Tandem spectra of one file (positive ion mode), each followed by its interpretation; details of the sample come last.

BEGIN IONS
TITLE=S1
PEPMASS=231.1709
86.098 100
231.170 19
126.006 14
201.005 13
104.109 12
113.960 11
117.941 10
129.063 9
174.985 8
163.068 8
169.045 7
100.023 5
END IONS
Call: The ion is C11H23N2O3+. A better scan would help confirm this. Elutes at 114 s.

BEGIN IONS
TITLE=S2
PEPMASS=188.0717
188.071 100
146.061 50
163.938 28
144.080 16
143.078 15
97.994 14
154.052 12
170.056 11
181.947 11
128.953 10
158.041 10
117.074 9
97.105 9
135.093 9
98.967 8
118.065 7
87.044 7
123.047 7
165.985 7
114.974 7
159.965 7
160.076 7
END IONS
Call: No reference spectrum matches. No formula scored well. Precursor loses C2H2O to 146.061. Elutes at 116 s.

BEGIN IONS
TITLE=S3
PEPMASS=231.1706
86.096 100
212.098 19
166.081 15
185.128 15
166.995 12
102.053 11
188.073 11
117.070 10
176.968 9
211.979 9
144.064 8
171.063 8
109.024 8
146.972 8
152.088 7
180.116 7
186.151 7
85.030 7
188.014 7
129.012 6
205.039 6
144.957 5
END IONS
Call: Ion C11H23N2O3+, likely [M+H]+ of C11H22N2O3; structure open. A better scan would help confirm this. Elutes at 117 s.
Peaks:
  185.128 C9H17N2O2+
  117.070 C9H9+
  86.096 C5H12N+
  85.030 C4H5O2+
Candidates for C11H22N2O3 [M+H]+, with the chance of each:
  CCCCNCC(=O)NC(C(=O)O)C(C)C (30%)
  Leucylvaline, CC(C)CC(N)C(=O)NC(C(=O)O)C(C)C (11%)
  H-Ile-Val-OH, CCC(C)C(N)C(=O)NC(C(=O)O)C(C)C (6%)
  Valylleucine, CC(C)CC(NC(=O)C(N)C(C)C)C(=O)O (4%)
  something else (49%)

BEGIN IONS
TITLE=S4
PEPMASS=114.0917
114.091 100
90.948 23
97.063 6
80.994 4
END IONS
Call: The ion is C6H12NO+. A better scan would help confirm this. Elutes at 120 s.

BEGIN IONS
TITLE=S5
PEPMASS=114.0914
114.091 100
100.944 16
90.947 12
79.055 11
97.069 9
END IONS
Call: The ion is C6H12NO+. Elutes at 121 s.

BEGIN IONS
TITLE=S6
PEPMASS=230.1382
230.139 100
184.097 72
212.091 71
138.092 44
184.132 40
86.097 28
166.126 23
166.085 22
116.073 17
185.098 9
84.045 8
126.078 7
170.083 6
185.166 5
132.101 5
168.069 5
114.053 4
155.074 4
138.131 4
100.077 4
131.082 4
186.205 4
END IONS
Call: Ion C11H20NO4+, likely [M+H]+ of C11H19NO4; structure open. Elutes at 122 s.

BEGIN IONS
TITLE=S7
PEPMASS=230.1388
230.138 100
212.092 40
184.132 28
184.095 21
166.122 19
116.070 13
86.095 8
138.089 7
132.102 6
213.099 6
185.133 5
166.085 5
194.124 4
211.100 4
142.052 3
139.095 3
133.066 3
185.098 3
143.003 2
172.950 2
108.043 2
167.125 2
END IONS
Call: Ion C11H20NO4+, likely [M+H]+ of C11H19NO4; structure open. Elutes at 123 s.

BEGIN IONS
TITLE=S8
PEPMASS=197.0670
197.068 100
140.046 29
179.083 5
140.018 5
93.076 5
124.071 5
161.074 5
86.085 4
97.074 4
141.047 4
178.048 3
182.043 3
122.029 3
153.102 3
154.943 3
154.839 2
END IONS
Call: [M+H]+ of C7H8N4O3, probably 1,7-dimethyluric acid, Cn1c(=O)[nH]c2[nH]c(=O)n(C)c2c1=O. Elutes at 123 s.

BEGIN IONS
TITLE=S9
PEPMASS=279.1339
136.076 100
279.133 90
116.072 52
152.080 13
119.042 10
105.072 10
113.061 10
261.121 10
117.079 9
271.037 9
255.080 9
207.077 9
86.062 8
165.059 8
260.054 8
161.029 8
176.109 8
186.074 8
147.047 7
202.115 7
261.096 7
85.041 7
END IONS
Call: Tentatively tyrosyl-proline, NC(Cc1ccc(O)cc1)C(=O)N1CCCC1C(=O)O or a related isomer (C14H18N2O4, [M+H]+). Class: Carboxylic acids and derivatives. Elutes at 123 s.
Peaks:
  279.133 C14H19N2O4+ precursor
  207.077 C10H11N2O3+
  136.076 C8H10NO+
  113.061 C6H9O2+
  85.041 C3H5N2O+
Candidates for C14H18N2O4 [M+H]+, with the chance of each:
  tyrosyl-proline, NC(Cc1ccc(O)cc1)C(=O)N1CCCC1C(=O)O (35%)
  something else (65%)

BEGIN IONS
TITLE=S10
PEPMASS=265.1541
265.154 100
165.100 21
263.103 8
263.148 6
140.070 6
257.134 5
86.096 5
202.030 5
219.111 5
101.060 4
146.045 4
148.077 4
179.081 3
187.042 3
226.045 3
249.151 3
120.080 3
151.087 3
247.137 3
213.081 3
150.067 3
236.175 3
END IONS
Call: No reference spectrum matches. No formula scored well. Low-mass fragments fit 151.087 C8H11N2O+, 101.060 C5H9O2+. Elutes at 123 s.

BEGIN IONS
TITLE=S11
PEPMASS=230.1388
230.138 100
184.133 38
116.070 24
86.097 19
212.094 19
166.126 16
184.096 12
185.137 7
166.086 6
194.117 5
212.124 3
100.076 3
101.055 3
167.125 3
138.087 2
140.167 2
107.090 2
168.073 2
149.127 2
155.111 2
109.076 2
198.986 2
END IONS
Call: Ion C11H20NO4+, likely [M+H]+ of C11H19NO4; structure open. Elutes at 124 s.

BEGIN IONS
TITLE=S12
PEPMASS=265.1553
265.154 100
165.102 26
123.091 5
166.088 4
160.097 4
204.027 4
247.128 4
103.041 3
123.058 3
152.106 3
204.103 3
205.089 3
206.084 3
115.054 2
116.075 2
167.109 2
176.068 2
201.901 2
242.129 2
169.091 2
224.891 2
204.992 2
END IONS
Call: Ion formula probably C14H21N2O3+. A better scan would help confirm this. Elutes at 125 s.

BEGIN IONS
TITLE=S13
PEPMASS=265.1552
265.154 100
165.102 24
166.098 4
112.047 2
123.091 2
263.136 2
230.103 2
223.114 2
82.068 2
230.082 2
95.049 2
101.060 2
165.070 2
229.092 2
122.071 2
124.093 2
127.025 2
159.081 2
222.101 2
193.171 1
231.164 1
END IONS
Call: Ion C14H21N2O3+, likely [M+H]+ of C14H20N2O3; structure open. A better scan would help confirm this. Elutes at 126 s.
Peaks:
  265.154 C14H21N2O3+ precursor
  193.171 C12H21N2+
  165.102 C9H13N2O+
  165.070 C13H9+
  159.081 C11H11O+
  123.091 C7H11N2+
  101.060 C5H9O2+
  95.049 C6H7O+
Candidates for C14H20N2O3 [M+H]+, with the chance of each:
  Phenylalanylvaline, CC(C)C(NC(=O)C(N)Cc1ccccc1)C(=O)O (29%)
  something else (71%)

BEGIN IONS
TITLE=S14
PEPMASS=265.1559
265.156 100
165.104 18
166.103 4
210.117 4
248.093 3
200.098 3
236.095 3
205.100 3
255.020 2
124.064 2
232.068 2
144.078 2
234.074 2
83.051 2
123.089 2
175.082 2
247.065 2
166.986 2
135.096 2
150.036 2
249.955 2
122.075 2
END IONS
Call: Ion formula probably C14H21N2O3+. A better scan would help confirm this. Elutes at 128 s.

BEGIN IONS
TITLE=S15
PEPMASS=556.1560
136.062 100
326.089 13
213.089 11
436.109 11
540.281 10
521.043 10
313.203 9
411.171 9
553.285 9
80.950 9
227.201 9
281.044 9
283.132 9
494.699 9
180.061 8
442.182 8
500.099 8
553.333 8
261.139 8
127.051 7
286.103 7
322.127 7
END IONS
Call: [M+H]+ of C20H26N7O10P; best candidate, uncertain: Cc1cn(C2CC(OP(=O)(O)OCC3OC(n4cnc5c(N)ncnc54)CC3O)C(CO)O2)c(=O)[nH]c1=O. Elutes at 128 s.
Peaks:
  326.089 C15H12N5O4+
  313.203 C18H25N4O+
  281.044 C10H10N4O4P+
  136.062 C5H6N5+
  127.051 C5H7N2O2+
Candidates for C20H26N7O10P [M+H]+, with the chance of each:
  Cc1cn(C2CC(OP(=O)(O)OCC3OC(n4cnc5c(N)ncnc54)CC3O)C(CO)O2)c(=O)[nH]c1=O (68%)
  something else (32%)

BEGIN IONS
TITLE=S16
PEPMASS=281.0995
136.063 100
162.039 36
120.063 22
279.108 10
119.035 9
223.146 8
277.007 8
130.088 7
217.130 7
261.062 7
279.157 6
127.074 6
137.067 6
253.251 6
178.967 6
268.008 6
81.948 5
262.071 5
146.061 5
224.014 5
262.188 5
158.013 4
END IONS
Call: Ion C10H13N6O4+, likely [M+H]+ of C10H12N6O4; structure open. Elutes at 130 s.
Peaks:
  136.063 C5H6N5+
  119.035 C5H3N4+
Candidates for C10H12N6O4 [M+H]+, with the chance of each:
  3-hydroxy-2-(7H-purin-6-ylcarbamoylamino)butanoic acid, CC(O)C(NC(=O)Nc1ncnc2nc[nH]c12)C(=O)O (31%)
  5-(6-aminopurin-9-yl)-3,4-dihydroxyoxolane-2-carboxamide, NC(=O)C1OC(n2cnc3c(N)ncnc32)C(O)C1O (8%)
  CC(O)C(NC(=O)Nc1ncnc2[nH]ncc12)C(=O)O (4%)
  something else (57%)

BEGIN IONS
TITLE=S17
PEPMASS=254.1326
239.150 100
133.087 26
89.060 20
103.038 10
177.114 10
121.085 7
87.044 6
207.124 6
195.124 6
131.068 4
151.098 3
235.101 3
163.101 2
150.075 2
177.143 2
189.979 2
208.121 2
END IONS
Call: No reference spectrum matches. No formula scored well. Elutes at 130 s.

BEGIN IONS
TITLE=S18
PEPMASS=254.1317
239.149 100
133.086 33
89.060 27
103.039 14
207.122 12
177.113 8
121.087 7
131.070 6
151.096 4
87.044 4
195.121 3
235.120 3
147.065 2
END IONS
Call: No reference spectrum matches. No formula scored well. Elutes at 131 s.

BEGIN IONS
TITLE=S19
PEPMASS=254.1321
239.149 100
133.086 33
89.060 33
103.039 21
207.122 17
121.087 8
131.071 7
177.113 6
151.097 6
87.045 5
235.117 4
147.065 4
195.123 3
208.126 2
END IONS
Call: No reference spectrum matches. No formula scored well. Elutes at 132 s.

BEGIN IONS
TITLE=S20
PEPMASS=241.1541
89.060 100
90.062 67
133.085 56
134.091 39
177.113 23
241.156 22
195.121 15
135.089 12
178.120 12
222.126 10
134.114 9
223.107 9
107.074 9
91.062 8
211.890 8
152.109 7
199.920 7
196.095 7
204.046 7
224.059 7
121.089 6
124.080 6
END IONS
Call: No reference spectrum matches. No formula scored well. Low-mass fragments fit 89.060 C4H9O2+. Elutes at 133 s.

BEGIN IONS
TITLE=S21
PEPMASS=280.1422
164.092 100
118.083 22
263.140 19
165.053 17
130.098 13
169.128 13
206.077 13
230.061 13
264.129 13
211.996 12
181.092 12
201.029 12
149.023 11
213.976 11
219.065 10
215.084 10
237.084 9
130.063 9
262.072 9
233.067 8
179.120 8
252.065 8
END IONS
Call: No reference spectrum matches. No formula scored well. Low-mass fragments fit 130.098 C5H12N3O+. Elutes at 136 s.

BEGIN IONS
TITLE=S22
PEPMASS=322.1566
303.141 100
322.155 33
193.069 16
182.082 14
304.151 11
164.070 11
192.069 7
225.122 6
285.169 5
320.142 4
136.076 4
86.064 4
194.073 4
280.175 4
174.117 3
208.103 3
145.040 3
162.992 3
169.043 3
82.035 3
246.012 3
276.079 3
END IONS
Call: Ion formula probably C19H20N3O2+. A better scan would help confirm this. Elutes at 136 s.

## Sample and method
Source: Homo sapiens
MS platform: maXis
Study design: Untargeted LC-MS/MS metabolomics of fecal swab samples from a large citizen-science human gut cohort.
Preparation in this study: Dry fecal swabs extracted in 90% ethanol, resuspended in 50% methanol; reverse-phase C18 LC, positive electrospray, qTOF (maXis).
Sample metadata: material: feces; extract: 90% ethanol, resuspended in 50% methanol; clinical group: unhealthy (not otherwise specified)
Dataset: AmericanGut3K dataset
Tags: Fecal
